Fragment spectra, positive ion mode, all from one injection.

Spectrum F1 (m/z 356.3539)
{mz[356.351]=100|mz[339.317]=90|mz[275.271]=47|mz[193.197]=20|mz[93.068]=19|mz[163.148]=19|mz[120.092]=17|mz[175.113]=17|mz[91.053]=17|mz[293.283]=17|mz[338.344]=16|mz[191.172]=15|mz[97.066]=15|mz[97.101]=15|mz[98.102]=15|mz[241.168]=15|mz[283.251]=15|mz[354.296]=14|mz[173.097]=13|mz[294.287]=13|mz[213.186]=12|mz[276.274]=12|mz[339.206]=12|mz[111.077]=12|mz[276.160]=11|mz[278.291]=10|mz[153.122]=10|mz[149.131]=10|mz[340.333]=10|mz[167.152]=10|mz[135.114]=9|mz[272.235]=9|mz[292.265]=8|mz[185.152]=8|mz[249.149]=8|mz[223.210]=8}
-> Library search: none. No formula scored well. Neutral losses: H2O to 338.344. Fragments with one fitting formula: 97.101 C7H13+. Retention 506 s.

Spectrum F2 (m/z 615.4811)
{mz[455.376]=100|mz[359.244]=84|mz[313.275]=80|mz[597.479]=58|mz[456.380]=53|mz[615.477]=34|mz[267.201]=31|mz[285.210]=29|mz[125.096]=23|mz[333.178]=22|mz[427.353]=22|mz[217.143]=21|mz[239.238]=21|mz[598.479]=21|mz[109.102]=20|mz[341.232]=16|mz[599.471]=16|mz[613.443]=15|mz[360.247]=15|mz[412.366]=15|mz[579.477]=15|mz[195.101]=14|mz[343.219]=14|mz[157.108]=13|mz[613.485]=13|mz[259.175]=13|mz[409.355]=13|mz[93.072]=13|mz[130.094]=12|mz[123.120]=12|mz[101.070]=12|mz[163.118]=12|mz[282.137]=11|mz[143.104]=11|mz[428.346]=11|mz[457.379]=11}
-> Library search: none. No formula scored well. Fragments with one fitting formula: 109.102 C8H13+, 101.070 C4H9N2O+. Retention 503 s.

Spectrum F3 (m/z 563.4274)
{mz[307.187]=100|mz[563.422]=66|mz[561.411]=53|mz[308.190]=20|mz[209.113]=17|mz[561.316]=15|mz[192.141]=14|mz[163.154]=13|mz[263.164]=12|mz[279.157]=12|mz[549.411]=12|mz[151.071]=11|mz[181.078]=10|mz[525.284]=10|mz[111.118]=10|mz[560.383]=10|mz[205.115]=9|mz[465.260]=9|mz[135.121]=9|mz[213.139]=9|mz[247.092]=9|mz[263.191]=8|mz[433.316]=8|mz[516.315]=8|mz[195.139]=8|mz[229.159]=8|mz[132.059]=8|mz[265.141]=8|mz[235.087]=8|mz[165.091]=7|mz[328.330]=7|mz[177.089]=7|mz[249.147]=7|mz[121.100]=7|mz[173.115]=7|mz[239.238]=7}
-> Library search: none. No formula scored well. Fragments with one fitting formula: 163.154 C6H19N4O+, 111.118 C8H15+. Retention 509 s.

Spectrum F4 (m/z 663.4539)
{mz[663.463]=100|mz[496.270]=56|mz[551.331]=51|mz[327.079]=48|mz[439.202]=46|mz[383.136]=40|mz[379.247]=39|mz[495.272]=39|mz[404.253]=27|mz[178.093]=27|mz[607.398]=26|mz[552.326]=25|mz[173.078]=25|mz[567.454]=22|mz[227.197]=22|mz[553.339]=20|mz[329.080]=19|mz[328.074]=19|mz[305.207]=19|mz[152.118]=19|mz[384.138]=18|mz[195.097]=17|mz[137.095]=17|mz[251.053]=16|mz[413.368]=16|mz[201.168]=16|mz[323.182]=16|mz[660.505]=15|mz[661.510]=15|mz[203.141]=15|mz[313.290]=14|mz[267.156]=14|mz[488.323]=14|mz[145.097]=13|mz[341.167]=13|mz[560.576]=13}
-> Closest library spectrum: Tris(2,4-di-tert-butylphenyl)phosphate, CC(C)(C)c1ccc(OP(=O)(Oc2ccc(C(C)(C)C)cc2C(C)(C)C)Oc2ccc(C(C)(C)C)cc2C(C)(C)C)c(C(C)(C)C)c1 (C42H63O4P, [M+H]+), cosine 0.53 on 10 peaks; too weak to name it. No formula scored well. Retention 588 s.

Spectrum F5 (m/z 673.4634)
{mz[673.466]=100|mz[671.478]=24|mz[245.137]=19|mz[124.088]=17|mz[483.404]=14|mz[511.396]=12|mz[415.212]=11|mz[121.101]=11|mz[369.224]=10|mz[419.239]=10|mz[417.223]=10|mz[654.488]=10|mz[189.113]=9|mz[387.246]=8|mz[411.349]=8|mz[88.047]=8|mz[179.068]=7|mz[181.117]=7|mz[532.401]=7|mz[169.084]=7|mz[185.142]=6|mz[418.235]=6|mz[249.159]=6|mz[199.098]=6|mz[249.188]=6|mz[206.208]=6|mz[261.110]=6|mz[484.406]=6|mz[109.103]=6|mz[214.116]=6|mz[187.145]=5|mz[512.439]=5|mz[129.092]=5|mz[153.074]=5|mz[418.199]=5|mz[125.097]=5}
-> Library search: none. No formula scored well. Fragments with one fitting formula: 129.092 C7H13O2+, 121.101 C9H13+. Retention 524 s.

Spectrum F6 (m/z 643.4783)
{mz[387.234]=100 C20H35O7+|mz[369.223]=84|mz[455.372]=81 C27H51O5+ loss of C9H16O4|mz[625.466]=72 C36H65O8+ loss of H2O|mz[626.462]=47|mz[227.125]=44|mz[245.137]=41 C12H21O5+|mz[313.271]=40|mz[483.367]=39 C28H51O6+ loss of C8H16O3|mz[189.110]=39 C9H17O4+|mz[388.242]=31|mz[385.222]=28 C20H33O7+|mz[239.237]=26 C16H31O+|mz[243.129]=25|mz[456.370]=19|mz[370.236]=17|mz[125.096]=16 C8H13O+|mz[317.167]=14|mz[319.189]=14 C19H27O4+|mz[435.366]=13 C24H51O6+|mz[171.101]=13 C9H15O3+|mz[482.350]=12|mz[397.346]=11|mz[481.354]=11 C28H49O6+ loss of C8H18O3|mz[641.466]=11|mz[484.361]=11|mz[257.225]=10 C19H29+|mz[179.144]=10 C12H19O+|mz[225.160]=10|mz[213.157]=10|mz[211.146]=9|mz[219.136]=9 C14H19O2+|mz[228.133]=9|mz[175.114]=9|mz[246.151]=9|mz[485.370]=9}
-> Best ion formula, uncertain: C36H67O9+. Retention 496 s.

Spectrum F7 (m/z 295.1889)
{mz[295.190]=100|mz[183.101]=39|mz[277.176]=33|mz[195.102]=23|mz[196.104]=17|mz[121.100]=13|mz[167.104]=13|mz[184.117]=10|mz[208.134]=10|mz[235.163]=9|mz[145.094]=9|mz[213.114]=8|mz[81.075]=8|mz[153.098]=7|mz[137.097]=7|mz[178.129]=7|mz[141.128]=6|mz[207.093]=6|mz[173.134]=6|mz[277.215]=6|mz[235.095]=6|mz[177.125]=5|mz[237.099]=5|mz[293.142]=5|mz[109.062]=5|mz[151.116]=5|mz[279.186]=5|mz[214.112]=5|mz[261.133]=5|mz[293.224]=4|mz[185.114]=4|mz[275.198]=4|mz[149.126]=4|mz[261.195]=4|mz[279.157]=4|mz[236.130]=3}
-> Best ion formula, uncertain: C17H27O4+. Retention 553 s.

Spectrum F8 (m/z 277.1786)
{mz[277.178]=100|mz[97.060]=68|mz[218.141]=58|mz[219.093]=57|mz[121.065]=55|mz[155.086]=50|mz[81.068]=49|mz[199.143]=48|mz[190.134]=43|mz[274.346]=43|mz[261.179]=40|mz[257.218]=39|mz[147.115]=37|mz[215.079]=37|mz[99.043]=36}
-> Best ion formula, uncertain: C17H25O3+. This ion alone may not settle the call. Much of the strong signal is not assigned to this ion. Retention 523 s.

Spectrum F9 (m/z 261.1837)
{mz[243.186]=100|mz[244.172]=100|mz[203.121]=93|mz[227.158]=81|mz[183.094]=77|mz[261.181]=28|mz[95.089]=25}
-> Best ion formula, uncertain: C17H25O2+. This ion alone may not settle the call. Retention 560 s.

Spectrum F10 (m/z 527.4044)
{mz[211.131]=100 C12H19O3+|mz[175.109]=44 C7H15N2O3+|mz[212.128]=38 C11H18NO3+|mz[273.175]=29|mz[213.159]=28 C11H21N2O2+|mz[509.430]=25|mz[177.092]=24 C11H13O2+|mz[395.365]=23 C24H47N2O2+ loss of C5H8O4|mz[491.369]=22|mz[165.115]=22|mz[129.055]=21 C6H9O3+|mz[465.279]=21|mz[189.876]=20|mz[95.082]=20|mz[151.121]=19 C9H15N2+|mz[223.131]=19 C13H19O3+|mz[233.190]=18 C16H25O+|mz[178.169]=18|mz[439.325]=18|mz[193.123]=17 C12H17O2+|mz[109.101]=16 C8H13+|mz[179.103]=16 C6H15N2O4+|mz[225.150]=16|mz[467.379]=16|mz[213.109]=16 C6H17N2O6+|mz[392.317]=16 C24H42NO3+ loss of C5H13NO3|mz[133.101]=16 C10H13+|mz[100.046]=15|mz[163.111]=15 C11H15O+|mz[267.267]=15 C18H35O+|mz[274.147]=15|mz[367.222]=15|mz[389.269]=15|mz[347.186]=14|mz[309.129]=14|mz[195.137]=13 C12H19O2+}
-> Best ion formula, uncertain: C29H55N2O6+. Confidence 0.54. Retention 506 s.

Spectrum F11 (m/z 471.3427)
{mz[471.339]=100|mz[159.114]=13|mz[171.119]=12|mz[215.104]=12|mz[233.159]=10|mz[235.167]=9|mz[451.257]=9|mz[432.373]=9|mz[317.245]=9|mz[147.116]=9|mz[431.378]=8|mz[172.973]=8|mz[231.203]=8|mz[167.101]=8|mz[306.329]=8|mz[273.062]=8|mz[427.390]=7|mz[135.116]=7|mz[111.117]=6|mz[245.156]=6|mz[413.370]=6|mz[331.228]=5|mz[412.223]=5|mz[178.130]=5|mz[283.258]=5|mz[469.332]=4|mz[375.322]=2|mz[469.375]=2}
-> Best ion formula, uncertain: C28H48NaO4+. This ion alone may not settle the call. Retention 525 s.

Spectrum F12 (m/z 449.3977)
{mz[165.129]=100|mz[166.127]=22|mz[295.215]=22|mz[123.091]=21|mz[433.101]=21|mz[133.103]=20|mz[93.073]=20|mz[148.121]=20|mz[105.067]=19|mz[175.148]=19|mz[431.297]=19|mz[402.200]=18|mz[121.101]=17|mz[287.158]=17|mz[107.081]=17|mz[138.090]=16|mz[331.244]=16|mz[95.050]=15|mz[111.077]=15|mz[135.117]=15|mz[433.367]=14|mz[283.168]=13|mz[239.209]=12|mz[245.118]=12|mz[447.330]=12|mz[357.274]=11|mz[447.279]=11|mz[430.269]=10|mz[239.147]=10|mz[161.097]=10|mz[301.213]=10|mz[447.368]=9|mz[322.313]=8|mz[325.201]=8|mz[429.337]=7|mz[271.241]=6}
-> Best ion formula, uncertain: C29H53O3+. Much of the strong signal is not assigned to this ion. Retention 537 s.

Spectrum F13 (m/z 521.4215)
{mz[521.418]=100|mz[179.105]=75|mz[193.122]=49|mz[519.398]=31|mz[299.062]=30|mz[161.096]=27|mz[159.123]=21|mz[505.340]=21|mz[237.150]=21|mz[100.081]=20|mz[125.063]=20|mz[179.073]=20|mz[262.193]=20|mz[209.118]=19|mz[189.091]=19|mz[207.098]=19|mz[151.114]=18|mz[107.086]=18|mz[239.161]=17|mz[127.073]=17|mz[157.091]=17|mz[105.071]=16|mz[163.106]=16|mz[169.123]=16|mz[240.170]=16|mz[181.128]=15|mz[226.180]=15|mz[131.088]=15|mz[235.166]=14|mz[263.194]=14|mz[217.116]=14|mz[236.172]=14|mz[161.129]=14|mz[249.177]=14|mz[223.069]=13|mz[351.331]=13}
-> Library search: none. No formula scored well. Fragments with one fitting formula: 169.123 C10H17O2+, 163.106 C6H15N2O3+, 107.086 C8H11+, 105.071 C8H9+. Retention 541 s.

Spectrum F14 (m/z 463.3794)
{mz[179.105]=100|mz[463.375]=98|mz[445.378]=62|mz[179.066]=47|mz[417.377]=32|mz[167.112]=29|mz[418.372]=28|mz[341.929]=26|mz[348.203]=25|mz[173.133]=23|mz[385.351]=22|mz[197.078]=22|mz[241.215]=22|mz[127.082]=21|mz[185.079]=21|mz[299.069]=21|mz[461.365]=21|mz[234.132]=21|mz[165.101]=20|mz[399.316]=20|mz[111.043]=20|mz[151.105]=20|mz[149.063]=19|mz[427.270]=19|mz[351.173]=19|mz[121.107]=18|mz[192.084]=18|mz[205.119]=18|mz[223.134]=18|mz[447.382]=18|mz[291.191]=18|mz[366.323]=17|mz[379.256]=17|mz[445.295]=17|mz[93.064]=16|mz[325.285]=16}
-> Best ion formula, uncertain: C29H51O4+. This scan alone may not settle the call. Much of the strong signal is not assigned to this ion. Retention 539 s.

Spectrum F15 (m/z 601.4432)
{mz[411.359]=100 C29H47O+ loss of C8H14O5|mz[412.361]=31|mz[317.168]=13|mz[601.439]=13 C37H61O6+ (precursor)|mz[413.367]=6|mz[318.181]=4|mz[345.197]=3}
-> Best ion formula, uncertain: C37H61O6+. This scan alone may not settle the call. Confidence 0.70. Retention 550 s.

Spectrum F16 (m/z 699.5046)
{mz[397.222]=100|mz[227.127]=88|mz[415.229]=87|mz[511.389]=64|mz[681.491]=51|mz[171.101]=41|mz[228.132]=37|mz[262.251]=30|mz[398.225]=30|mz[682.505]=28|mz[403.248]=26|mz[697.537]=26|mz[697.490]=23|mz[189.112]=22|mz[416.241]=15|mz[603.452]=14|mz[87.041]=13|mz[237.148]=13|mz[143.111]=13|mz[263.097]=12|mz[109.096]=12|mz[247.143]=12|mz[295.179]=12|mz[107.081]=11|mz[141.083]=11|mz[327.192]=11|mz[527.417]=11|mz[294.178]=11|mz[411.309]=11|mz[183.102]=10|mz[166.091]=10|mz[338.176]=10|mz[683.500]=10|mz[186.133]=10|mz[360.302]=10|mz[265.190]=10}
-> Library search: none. Candidate ion formulas, none certain: C40H67N4O6+ (84% of fragment height). Neutral losses: H2O to 681.491. Retention 516 s.

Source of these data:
Mass spectrometer: maXis
Sample metadata: run type: blank
Title: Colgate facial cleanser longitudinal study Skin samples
Tags: Facial cleanser, skin, temporal
Accession: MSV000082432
